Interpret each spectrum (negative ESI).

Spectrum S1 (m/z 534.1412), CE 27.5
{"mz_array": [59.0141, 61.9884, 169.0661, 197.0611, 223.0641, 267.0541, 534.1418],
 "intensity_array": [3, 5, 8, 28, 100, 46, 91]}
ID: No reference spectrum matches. Candidate ion formulas, none certain: C28H24NO10- (90% of fragment height). Top candidate: [M-H]- of C28H25NO10. Assuming C28H24NO10-: fragments: 197.0611 C13H9O2-, 169.0661 C12H9O-.

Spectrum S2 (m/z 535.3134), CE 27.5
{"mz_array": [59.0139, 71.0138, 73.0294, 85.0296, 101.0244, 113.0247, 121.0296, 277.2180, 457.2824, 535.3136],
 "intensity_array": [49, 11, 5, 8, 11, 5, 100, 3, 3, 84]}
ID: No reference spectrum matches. Candidate ion formulas, none certain: C27H43N4O7- (100% of fragment height). Low-mass fragments fit 113.0247 C5H5O3-, 101.0244 C4H5O3-, 85.0296 C4H5O2-, 71.0138 C3H3O2-, 59.0139 C2H3O2-.

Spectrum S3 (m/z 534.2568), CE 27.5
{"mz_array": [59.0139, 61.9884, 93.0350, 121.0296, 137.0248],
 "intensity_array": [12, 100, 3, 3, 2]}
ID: Ion formula probably C24H40NO12-.
Peak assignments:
  59.0139: C2H3O2-

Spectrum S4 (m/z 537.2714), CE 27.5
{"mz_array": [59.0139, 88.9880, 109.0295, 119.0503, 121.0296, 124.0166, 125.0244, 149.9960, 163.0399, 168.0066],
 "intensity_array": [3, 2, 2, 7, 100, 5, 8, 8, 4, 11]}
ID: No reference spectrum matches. Candidate ion formulas, none certain: C28H41O10- (100% of fragment height). Top candidate: [M-H]- of C28H42O10. Assuming C28H41O10-: fragments: 125.0244 C6H5O3-, 121.0296 C7H5O2-, 119.0503 C8H7O-.

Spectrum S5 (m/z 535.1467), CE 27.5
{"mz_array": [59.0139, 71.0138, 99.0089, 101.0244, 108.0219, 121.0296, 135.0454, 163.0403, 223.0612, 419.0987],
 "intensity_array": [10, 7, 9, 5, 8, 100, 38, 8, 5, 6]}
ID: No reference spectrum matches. Candidate ion formulas, none certain: C25H27O13- (97% of fragment height). Top candidate: [M-H]- of C25H28O13. Assuming C25H27O13-: fragment formulas: 419.0987 C20H19O10-, 223.0612 C11H11O5-, 163.0403 C9H7O3-, 135.0454 C8H7O2-, 121.0296 C7H5O2-, 101.0244 C4H5O3-, 99.0089 C4H3O3-, 71.0138 C3H3O2-, 59.0139 C2H3O2-.

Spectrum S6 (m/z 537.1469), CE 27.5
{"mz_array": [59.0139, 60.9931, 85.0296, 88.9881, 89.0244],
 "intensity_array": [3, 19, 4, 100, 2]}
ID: Ion formula probably C21H29O16-.
Peak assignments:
  88.9881: C2HO4-
  85.0296: C4H5O2-
  60.9931: CHO3-

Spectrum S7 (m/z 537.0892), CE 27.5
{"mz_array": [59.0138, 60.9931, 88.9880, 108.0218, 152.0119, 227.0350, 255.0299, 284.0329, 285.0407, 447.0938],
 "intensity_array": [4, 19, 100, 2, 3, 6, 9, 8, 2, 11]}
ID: Ion formula probably C23H21O15-.
Peak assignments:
  447.0938: C21H19O11-
  227.0350: C13H7O4-
  88.9880: C2HO4-
  60.9931: CHO3-

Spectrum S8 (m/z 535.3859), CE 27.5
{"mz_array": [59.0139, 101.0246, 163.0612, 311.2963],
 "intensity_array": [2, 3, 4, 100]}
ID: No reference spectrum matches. Candidate ion formulas, none certain: C28H55O9- (100% of fragment height).

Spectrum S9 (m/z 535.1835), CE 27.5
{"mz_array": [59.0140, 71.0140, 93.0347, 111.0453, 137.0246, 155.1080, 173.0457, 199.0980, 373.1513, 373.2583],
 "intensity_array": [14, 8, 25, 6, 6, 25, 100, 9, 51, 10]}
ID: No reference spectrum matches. Candidate ion formulas, none certain: C26H31O12- (92% of fragment height). Low-mass fragments fit 173.0457 C7H9O5-, 155.1080 C9H15O2-, 111.0453 C6H7O2-, 93.0347 C6H5O-, 71.0140 C3H3O2-, 59.0140 C2H3O2-. Often a marker: 93.0347 (phenolate); isomers are possible.

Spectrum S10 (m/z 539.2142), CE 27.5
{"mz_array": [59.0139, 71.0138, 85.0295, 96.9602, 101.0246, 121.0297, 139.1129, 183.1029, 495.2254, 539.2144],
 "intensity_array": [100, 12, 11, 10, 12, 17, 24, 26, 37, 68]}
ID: Ion C26H35O12-, likely [M-H]- of C26H36O12; structure open.
Peak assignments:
  539.2144: C26H35O12- (precursor)
  495.2254: C25H35O10-
  183.1029: C10H15O3-
  139.1129: C9H15O-
  121.0297: C7H5O2-
  101.0246: C4H5O3-
  85.0295: C4H5O2-
  71.0138: C3H3O2-
  59.0139: C2H3O2-

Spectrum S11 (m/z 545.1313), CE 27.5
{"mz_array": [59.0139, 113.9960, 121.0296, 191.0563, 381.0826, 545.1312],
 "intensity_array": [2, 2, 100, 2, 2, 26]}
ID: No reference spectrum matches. Candidate ion formulas, none certain: C26H25O13- (100% of fragment height). Top candidate: [M-H]- of C26H26O13.

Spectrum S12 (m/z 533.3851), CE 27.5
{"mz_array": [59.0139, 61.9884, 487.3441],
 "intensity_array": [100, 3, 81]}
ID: Ion formula probably C32H53O6-.
Peak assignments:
  487.3441: C30H47O5-
  59.0139: C2H3O2-

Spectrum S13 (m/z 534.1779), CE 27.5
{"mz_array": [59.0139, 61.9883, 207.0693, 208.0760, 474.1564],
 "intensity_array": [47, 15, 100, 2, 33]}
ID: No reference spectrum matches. Candidate ion formulas, none certain: C29H28NO9- (92% of fragment height). Losses from the precursor: C2H4O2 to 474.1564. Low-mass fragments fit 59.0139 C2H3O2-.

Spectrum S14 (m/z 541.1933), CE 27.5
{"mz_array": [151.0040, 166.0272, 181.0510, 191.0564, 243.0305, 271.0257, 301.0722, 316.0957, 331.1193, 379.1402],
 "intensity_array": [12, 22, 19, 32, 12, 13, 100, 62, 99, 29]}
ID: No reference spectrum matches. Candidate ion formulas, none certain: C25H33O13- (97% of fragment height). Assuming C25H33O13-: peaks explained: 379.1402 C19H23O8-, 331.1193 C18H19O6-, 301.0722 C16H13O6-, 243.0305 C13H7O5-, 191.0564 C7H11O6-, 181.0510 C9H9O4-. Losses from the precursor: C6H10O5 to 379.1402.

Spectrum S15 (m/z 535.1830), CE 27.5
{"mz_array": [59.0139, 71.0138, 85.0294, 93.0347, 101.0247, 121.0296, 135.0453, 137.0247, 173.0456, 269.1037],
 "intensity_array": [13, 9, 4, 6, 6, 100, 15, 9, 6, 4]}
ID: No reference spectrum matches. Candidate ion formulas, none certain: C26H31O12- (93% of fragment height). Top candidate: [M-H]- of C26H32O12. Assuming C26H31O12-: fragments: 173.0456 C7H9O5-, 137.0247 C7H5O3-, 135.0453 C8H7O2-, 121.0296 C7H5O2-, 101.0247 C4H5O3-, 93.0347 C6H5O-, 85.0294 C4H5O2-, 71.0138 C3H3O2-, 59.0139 C2H3O2-.

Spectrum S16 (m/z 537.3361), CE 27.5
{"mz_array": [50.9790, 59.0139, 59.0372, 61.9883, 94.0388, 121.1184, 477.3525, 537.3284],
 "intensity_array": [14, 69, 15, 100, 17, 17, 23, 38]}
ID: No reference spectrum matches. Candidate ion formulas, none certain: C29H49N2O5S- (80% of fragment height). Low-mass fragments fit 59.0139 C2H3O2-.

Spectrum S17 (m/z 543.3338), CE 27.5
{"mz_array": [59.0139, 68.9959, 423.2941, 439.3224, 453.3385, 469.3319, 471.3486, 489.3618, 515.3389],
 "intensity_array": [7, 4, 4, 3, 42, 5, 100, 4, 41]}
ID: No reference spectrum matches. Candidate ion formulas, none certain: C32H47O7- (72% of fragment height). Losses from the precursor: CO to 515.3389. Low-mass fragments fit 59.0139 C2H3O2-.

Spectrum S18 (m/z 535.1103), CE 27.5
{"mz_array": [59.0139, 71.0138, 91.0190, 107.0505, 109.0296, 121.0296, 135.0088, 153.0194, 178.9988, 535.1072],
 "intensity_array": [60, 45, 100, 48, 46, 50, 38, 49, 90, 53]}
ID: Ion formula probably C24H23O14-.
Peak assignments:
  535.1072: C24H23O14- (precursor)
  153.0194: C7H5O4-
  121.0296: C7H5O2-
  109.0296: C6H5O2-
  107.0505: C7H7O-
  71.0138: C3H3O2-
  59.0139: C2H3O2-

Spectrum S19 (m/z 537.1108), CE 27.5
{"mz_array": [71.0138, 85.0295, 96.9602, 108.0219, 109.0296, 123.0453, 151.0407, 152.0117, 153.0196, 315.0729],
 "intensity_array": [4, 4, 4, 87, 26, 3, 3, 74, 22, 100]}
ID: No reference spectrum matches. Candidate ion formulas, none certain: C20H25O17- (93% of fragment height); C21H21N4O13- (93% of fragment height). Low-mass fragments fit 109.0296 C6H5O2-.

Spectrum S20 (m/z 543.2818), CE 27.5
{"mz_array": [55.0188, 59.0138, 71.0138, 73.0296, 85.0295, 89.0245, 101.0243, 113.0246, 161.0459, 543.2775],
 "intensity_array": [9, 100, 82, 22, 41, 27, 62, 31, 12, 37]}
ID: Ion formula probably C27H43O11-.
Peak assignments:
  543.2775: C27H43O11- (precursor)
  161.0459: C6H9O5-
  113.0246: C5H5O3-
  101.0243: C4H5O3-
  89.0245: C3H5O3-
  85.0295: C4H5O2-
  73.0296: C3H5O2-
  71.0138: C3H3O2-
  59.0138: C2H3O2-
  55.0188: C3H3O-

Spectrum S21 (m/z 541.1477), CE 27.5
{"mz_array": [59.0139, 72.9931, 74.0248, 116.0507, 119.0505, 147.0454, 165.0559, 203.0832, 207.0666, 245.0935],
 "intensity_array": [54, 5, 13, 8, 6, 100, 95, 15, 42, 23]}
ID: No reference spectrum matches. No confident formula. Low-mass fragments fit 116.0507 C8H6N-, 74.0248 C2H4NO2-, 72.9931 C2HO3-, 59.0139 C2H3O2-.

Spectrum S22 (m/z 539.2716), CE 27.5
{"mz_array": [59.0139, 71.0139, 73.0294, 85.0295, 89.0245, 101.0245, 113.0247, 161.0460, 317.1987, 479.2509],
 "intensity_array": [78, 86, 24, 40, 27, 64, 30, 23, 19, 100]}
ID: Ion formula probably C24H43O13-.
Peak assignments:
  479.2509: C22H39O11-
  161.0460: C6H9O5-
  113.0247: C5H5O3-
  101.0245: C4H5O3-
  89.0245: C3H5O3-
  85.0295: C4H5O2-
  73.0294: C3H5O2-
  71.0139: C3H3O2-
  59.0139: C2H3O2-

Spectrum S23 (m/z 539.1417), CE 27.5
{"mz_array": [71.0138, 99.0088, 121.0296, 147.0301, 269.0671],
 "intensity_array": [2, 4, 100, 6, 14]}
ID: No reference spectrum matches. Candidate ion formulas, none certain: C24H27O14- (100% of fragment height). Top candidate: [M-H]- of C24H28O14. Assuming C24H27O14-: assigned ions: 269.0671 C12H13O7-, 147.0301 C5H7O5-, 121.0296 C7H5O2-, 99.0088 C4H3O3-.

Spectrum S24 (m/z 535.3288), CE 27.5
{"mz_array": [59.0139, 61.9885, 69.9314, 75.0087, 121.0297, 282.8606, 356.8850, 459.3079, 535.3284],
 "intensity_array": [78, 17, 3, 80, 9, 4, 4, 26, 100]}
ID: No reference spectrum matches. No confident formula. Low-mass fragments fit 75.0087 C2H3O3-, 59.0139 C2H3O2-.

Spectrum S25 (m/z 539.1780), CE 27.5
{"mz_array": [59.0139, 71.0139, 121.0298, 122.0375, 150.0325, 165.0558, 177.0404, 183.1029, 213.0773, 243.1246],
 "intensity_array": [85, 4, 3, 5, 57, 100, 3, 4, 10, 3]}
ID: Ion formula probably C25H31O13-.
Peak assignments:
  213.0773: C10H13O5-
  165.0558: C9H9O3-
  150.0325: C8H6O3-•
  59.0139: C2H3O2-

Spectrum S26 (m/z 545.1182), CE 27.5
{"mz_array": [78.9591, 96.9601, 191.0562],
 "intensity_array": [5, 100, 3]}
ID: Likely inorganic or metal-containing ion.

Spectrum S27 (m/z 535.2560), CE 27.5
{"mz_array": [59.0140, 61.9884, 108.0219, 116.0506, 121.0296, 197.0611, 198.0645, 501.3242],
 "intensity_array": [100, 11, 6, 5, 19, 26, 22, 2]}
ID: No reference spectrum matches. Candidate ion formulas, none certain: C29H35N4O6- (90% of fragment height). Low-mass fragments fit 116.0506 C8H6N-, 59.0140 C2H3O2-.

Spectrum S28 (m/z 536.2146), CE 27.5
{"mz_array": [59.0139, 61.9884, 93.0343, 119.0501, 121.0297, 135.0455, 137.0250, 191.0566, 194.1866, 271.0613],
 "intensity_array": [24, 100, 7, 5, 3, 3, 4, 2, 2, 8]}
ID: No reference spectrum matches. Candidate ion formulas, none certain: C26H34NO11- (81% of fragment height). Assuming C26H34NO11-: assigned ions: 271.0613 C15H11O5-, 119.0501 C8H7O-, 93.0343 C6H5O-, 59.0139 C2H3O2-.

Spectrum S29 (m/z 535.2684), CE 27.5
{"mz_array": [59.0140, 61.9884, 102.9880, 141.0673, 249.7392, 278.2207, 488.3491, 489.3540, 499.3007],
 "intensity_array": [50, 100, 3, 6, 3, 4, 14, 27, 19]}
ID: Ion formula probably C27H40ClN4O5-.
Peak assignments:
  141.0673: C6H9N2O2-
  59.0140: C2H3O2-

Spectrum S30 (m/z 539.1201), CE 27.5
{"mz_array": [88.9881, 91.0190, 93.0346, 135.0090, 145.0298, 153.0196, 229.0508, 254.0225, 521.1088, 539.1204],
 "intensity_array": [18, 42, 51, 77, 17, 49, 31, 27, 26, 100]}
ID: Ion formula probably C27H23O12-.
Peak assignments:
  539.1204: C27H23O12- (precursor)
  521.1088: C27H21O11-
  229.0508: C13H9O4-
  153.0196: C7H5O4-
  145.0298: C9H5O2-
  93.0346: C6H5O-
  88.9881: C2HO4-

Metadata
Species named by the depositors: Prunus persica
Acquired on: Q Exactive
Data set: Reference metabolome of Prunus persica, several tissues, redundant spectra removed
